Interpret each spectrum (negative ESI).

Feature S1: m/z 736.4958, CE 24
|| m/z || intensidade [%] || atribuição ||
|| 58.0854 || 19 ||  ||
|| 61.9869 || 40 ||  ||
|| 73.0977 || 18 ||  ||
|| 141.0551 || 34 || C7H9O3- ||
|| 169.0764 || 22 ||  ||
|| 255.2123 || 26 || C19H27- ||
|| 317.2141 || 100 ||  ||
|| 436.2817 || 36 ||  ||
|| 736.4890 || 42 || C41H71NO8P- precursor ||
Assignment: Best ion formula, uncertain: C41H71NO8P-. Confidence 0.80. It comes off at 663 s.

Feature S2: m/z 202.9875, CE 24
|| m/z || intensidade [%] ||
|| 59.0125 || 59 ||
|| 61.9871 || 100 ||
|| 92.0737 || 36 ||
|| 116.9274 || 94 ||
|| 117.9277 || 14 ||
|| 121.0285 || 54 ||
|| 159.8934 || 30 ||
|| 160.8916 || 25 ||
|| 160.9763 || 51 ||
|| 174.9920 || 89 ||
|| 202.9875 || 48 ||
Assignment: Precursor loses CO to 174.9920, C2H2O to 160.9763. It comes off at 660 s.

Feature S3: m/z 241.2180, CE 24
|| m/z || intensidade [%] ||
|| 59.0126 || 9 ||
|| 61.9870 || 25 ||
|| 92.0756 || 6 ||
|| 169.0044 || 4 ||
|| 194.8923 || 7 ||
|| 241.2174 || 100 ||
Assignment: Best ion formula, uncertain: C15H29O2-. A better scan would help confirm this. It comes off at 662 s.

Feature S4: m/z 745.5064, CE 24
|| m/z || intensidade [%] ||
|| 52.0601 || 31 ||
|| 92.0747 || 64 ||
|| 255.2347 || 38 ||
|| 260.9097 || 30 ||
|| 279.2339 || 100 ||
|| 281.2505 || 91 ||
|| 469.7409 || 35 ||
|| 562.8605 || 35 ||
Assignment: Likely formula C40H75O10P ([M-H]-, ion C40H74O10P-). It comes off at 664 s.

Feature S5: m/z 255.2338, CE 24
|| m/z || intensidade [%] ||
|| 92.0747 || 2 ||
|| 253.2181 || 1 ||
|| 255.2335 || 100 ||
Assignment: Best ion formula, uncertain: C16H31O2-. May be an in-source fragment. It comes off at 663 s.

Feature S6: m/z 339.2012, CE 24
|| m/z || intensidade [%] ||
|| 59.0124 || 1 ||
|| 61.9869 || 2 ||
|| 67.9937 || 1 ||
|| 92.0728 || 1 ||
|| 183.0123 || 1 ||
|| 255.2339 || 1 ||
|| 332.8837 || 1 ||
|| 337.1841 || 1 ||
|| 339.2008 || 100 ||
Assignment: Best ion formula, uncertain: C19H31O3S-. It comes off at 659 s.

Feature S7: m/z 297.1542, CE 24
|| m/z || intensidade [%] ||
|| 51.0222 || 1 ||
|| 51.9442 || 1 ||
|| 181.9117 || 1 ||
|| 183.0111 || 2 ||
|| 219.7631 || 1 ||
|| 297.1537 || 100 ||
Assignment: Ion formula C16H25O3S-; adduct and structure open. A better scan would help confirm this. It comes off at 658 s.

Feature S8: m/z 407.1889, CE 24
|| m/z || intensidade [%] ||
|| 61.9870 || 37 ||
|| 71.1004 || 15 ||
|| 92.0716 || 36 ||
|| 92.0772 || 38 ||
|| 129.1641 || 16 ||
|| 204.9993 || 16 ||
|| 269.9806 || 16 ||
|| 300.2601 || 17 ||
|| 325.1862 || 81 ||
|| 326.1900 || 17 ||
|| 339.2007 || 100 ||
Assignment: Best ion formula, uncertain: C20H32NaO5S-. Another ion of the same compound would help confirm this. It comes off at 658 s.

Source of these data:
Source: Homo sapiens
Instrument: Thermo Q Exactive Orbitrap
Run details: strain: THP1; genotype: IFITM3 overexpression; material: cultured cells; chromatography: Reversed phase; ACQUITY UPLC HSS T3 (150 x 2.1mm,1.8um); group: THP1 Oe-IFITM3
Title: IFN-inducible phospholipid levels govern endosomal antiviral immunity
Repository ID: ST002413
